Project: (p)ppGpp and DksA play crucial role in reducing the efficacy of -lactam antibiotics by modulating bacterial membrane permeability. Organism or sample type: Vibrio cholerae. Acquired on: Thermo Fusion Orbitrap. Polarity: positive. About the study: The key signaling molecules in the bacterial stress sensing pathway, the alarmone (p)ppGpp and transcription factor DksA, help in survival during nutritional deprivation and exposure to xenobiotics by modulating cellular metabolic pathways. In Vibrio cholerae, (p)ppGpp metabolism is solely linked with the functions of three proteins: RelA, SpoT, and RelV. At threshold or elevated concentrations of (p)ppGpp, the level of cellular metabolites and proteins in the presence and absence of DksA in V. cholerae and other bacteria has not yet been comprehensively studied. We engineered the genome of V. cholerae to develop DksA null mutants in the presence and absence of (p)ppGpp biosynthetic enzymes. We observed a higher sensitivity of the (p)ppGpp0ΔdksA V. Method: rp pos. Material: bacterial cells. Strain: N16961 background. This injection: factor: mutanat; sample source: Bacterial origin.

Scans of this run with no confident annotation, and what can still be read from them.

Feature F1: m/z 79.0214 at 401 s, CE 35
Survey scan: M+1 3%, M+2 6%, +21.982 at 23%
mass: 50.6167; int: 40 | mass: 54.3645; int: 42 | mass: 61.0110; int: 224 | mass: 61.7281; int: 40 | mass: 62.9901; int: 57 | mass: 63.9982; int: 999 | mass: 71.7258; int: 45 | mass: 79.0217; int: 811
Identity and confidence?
Best structure, with high confidence: Dimethyl sulfoxide, C[S+](C)[O-] (C2H6OS, [M+H]+).
Annotated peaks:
79.0217 = C2H7OS+ precursor
62.9901 = CH3OS+
61.0110 = C2H5S+
Possible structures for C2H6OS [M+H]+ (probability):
Dimethyl sulfoxide, C[S+](C)[O-], p=0.91
none of these, p=0.09

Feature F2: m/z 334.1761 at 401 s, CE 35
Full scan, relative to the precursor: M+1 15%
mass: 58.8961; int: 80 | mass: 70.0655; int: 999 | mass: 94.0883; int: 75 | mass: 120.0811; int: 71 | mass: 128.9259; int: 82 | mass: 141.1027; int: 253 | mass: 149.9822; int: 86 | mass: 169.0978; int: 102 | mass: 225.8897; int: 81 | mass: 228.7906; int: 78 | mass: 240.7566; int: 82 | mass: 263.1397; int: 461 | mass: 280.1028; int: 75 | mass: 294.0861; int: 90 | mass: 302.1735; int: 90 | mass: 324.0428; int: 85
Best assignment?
[M+H]+ of C17H23N3O4; probably Ala-Pro-Phe, CC(N)C(=O)N1CCCC1C(=O)NC(Cc1ccccc1)C(=O)O or a near isomer.
Annotated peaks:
263.1397 = C14H19N2O3+
169.0978 = C8H13N2O2+
141.1027 = C7H13N2O+
120.0811 = C8H10N+
70.0655 = C4H8N+
Possible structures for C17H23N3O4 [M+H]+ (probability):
Ala-Pro-Phe, CC(N)C(=O)N1CCCC1C(=O)NC(Cc1ccccc1)C(=O)O, p=0.71
none of these, p=0.29

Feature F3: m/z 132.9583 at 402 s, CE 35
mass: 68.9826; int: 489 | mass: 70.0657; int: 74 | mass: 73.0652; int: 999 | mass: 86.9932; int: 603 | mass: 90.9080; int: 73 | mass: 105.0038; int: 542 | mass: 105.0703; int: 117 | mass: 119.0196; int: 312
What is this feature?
Not annotated. The spectrum may be mixed.

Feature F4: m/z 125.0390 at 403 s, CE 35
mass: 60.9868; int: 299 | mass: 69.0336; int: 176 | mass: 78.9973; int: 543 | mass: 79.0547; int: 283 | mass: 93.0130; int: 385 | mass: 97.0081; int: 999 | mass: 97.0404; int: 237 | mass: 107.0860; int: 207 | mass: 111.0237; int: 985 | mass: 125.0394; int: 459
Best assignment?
Likely aluminium adduct ion: AlC2H10O4+.

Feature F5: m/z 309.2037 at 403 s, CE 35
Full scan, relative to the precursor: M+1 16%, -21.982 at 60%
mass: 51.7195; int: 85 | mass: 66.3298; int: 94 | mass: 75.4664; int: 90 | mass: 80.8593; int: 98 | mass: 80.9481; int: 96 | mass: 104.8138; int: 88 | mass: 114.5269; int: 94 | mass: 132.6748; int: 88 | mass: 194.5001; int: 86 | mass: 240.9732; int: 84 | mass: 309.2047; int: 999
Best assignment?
Composition C16H30NaO4+; not identified further. This ion alone may not settle the call.

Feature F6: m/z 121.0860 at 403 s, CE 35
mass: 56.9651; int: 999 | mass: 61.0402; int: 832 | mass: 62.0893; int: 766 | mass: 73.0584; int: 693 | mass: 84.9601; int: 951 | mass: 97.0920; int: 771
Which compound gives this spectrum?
Best ion formula, uncertain: C5H13O3+. Some main peaks are unassigned, so the spectrum may be mixed. The spectrum may be mixed.

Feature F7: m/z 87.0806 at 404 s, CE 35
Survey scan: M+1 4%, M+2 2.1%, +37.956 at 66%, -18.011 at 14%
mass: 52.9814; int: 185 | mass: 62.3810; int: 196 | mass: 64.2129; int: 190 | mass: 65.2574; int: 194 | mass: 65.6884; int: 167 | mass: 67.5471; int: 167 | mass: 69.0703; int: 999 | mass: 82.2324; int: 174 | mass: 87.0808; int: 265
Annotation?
Ion C5H11O+, likely [M+H]+ of C5H10O; structure open. Some main peaks are unassigned, so the spectrum may be mixed.

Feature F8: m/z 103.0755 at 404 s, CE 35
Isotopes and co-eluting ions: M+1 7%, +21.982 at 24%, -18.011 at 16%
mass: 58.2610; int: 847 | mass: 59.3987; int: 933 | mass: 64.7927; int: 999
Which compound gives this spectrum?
Best ion formula, uncertain: C5H11O2+. This scan alone may not settle the call. Some main peaks are unassigned, so the spectrum may be mixed.

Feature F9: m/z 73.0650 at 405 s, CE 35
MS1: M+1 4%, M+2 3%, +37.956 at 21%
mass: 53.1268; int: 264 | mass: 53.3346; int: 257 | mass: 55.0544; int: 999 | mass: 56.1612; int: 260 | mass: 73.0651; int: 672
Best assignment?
Composition C4H9O+; not identified further. This scan alone may not settle the call.
Annotated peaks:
73.0651 = C4H9O+ precursor
55.0544 = C4H7+
Possible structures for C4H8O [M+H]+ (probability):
2-methylpropanal, CC(C)C=O, p=0.13
Butanone, CCC(C)=O, p=0.07
Butanal, CCCC=O, p=0.03
none of these, p=0.77

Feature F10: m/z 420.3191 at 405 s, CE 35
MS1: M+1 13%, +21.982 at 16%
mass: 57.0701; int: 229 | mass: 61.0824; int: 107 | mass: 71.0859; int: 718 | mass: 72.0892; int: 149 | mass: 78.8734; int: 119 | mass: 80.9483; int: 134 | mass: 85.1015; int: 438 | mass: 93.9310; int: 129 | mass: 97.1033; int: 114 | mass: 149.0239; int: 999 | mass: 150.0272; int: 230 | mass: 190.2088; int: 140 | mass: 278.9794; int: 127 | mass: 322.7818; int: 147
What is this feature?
Tentatively Diisononyl phthalate, CC(C)CCCCCCOC(=O)c1ccccc1C(=O)OCCCCCCC(C)C or a related isomer (C26H42O4, [M+H]+). Class: Benzene and substituted derivatives. What was isolated is the M+1 isotope of that ion.

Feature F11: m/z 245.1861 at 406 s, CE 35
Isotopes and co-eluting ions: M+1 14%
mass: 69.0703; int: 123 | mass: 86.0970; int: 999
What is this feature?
Tentatively H-Leu-Ile-OH, CCC(C)C(NC(=O)C(N)CC(C)C)C(=O)O or a related isomer (C12H24N2O3, [M+H]+). Class: Carboxylic acids and derivatives.
Annotated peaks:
86.0970 = C5H12N+
69.0703 = C5H9+
Possible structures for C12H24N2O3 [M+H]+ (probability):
Isoleucylisoleucine, CCC(C)C(N)C(=O)NC(C(=O)O)C(C)CC, p=0.06
Leucylleucine, CC(C)CC(N)C(=O)NC(CC(C)C)C(=O)O, p=0.05
H-Leu-Ile-OH, CCC(C)C(NC(=O)C(N)CC(C)C)C(=O)O, p=0.05
H-Ile-Leu-OH, CCC(C)C(N)C(=O)NC(CC(C)C)C(=O)O, p=0.04
none of these, p=0.80

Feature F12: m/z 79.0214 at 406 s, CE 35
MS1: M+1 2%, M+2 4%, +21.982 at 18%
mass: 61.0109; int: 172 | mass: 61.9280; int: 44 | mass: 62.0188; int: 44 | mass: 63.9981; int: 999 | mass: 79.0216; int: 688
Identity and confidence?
[M+H]+ of C2H6OS; probably Dimethyl sulfoxide, C[S+](C)[O-] or a near isomer. Class: Sulfoxides.
Annotated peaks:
79.0216 = C2H7OS+ precursor
61.0109 = C2H5S+
Possible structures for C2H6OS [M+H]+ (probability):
Dimethyl sulfoxide, C[S+](C)[O-], p=0.44
2-Mercaptoethanol, OCCS, p=0.04
none of these, p=0.52

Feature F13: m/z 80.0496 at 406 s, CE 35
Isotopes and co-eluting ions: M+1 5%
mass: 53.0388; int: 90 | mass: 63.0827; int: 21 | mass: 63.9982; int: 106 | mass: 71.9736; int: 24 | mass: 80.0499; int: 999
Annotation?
Best ion formula, uncertain: C5H6N+.

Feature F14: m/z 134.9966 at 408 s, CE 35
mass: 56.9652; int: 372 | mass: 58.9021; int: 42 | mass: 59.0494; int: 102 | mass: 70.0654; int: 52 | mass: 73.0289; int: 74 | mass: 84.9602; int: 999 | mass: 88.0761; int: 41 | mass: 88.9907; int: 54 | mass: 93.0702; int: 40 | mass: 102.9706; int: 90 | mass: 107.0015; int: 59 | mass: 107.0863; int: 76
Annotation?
Likely calcium adduct ion: CaC2H7O4+. The spectrum may be mixed.

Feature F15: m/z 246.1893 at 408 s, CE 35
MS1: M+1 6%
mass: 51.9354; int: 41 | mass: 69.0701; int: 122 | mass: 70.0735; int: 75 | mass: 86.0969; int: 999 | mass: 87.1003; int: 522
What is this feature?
Ion C12H25N2O3+, likely [M+H]+ of C12H24N2O3; structure open. Class: Carboxylic acids and derivatives. What was isolated is the M+1 isotope of that ion.

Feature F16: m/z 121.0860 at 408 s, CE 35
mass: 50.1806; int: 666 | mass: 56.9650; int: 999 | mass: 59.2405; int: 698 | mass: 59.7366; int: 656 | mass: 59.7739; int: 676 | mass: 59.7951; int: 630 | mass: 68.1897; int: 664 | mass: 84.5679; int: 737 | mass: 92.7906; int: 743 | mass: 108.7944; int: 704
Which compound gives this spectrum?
Best ion formula, uncertain: C5H13O3+. This scan alone may not settle the call. Some main peaks are unassigned, so the spectrum may be mixed. The spectrum may be mixed.

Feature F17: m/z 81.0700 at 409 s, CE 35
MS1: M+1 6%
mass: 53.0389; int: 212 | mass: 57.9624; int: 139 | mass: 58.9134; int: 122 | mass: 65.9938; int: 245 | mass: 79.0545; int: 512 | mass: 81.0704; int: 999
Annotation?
Composition C6H9+; not identified further. May be an in-source fragment.

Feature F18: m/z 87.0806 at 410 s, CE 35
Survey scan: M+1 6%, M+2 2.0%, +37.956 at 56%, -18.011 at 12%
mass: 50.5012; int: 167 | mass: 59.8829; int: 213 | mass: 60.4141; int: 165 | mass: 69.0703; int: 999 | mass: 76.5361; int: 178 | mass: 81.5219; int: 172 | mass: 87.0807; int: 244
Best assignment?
Composition C5H11O+; not identified further. This scan alone may not settle the call.
Annotated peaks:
87.0807 = C5H11O+ precursor
69.0703 = C5H9+
Possible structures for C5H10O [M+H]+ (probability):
Cyclopentanol, OC1CCCC1, p=0.13
2-methyl-3-buten-2-ol, C=CC(C)(C)O, p=0.06
2,4-dimethyloxetane, CC1CC(C)O1, p=0.03
2-Methyltetrahydrofuran, CC1CCCO1, p=0.03
none of these, p=0.75

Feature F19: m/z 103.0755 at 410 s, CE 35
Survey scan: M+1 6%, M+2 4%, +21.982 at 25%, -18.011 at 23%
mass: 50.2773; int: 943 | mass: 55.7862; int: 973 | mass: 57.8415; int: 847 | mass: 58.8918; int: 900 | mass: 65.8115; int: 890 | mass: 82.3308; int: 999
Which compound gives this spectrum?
Best ion formula, uncertain: C5H11O2+. This scan alone may not settle the call. Some main peaks are unassigned, so the spectrum may be mixed.

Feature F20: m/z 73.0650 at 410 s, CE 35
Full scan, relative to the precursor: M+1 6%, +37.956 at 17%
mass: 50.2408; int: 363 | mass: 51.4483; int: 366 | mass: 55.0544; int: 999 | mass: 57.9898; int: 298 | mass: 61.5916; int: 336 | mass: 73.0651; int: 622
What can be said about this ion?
Composition C4H9O+; not identified further.

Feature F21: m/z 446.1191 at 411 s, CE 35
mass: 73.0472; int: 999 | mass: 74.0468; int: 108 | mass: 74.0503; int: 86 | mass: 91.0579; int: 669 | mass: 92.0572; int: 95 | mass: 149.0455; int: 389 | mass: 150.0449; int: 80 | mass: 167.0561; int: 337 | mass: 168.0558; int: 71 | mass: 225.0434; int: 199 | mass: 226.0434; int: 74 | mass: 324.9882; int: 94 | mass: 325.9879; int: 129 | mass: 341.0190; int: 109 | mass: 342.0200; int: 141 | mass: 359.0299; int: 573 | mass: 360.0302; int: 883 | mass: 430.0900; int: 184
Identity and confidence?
Likely siloxane background ion.

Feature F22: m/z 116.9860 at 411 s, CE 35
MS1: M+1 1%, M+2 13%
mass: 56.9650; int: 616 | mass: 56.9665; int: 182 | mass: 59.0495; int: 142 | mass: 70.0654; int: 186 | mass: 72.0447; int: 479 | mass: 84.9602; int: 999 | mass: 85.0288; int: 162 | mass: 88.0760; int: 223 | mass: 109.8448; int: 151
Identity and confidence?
Likely inorganic or metal-containing ion. This scan alone may not settle the call.

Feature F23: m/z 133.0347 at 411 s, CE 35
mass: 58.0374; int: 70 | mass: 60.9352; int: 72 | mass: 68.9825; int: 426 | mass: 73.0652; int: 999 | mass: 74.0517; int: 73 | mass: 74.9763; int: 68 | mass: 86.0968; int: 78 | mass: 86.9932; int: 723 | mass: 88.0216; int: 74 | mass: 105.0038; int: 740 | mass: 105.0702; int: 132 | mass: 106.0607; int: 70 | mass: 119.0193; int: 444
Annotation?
Likely magnesium adduct ion: MgC3H9O4+. The spectrum may be mixed.

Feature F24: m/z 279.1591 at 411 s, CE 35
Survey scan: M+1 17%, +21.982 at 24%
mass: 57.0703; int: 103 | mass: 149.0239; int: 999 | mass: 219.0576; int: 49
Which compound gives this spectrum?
[M+H]+ of C16H22O4; probably Dibutyl phthalate, CCCCOC(=O)c1ccccc1C(=O)OCCCC or a near isomer. Class: Benzene and substituted derivatives.
Annotated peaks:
149.0239 = C8H5O3+
57.0703 = C4H9+
Possible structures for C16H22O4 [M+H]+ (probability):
Dibutyl phthalate, CCCCOC(=O)c1ccccc1C(=O)OCCCC, p=0.82
Diisobutyl phthalate, CC(C)COC(=O)c1ccccc1C(=O)OCC(C)C, p=0.06
none of these, p=0.12

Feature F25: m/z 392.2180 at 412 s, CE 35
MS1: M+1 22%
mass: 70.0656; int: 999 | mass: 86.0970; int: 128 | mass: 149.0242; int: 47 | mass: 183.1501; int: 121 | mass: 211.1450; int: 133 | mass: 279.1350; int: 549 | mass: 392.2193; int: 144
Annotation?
Tentatively Ile-Pro-Tyr, CCC(C)C(N)C(=O)N1CCCC1C(=O)NC(Cc1ccc(O)cc1)C(=O)O or a related isomer (C20H29N3O5, [M+H]+). Class: Carboxylic acids and derivatives.
Annotated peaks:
392.2193 = C20H30N3O5+ precursor
279.1350 = C14H19N2O4+
211.1450 = C11H19N2O2+
183.1501 = C10H19N2O+
149.0242 = C8H5O3+
86.0970 = C5H12N+
70.0656 = C4H8N+
Possible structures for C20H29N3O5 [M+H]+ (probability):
Ile-Pro-Tyr, CCC(C)C(N)C(=O)N1CCCC1C(=O)NC(Cc1ccc(O)cc1)C(=O)O, p=0.29
Leu-Pro-Tyr, CC(C)CC(N)C(=O)N1CCCC1C(=O)NC(Cc1ccc(O)cc1)C(=O)O, p=0.15
none of these, p=0.56
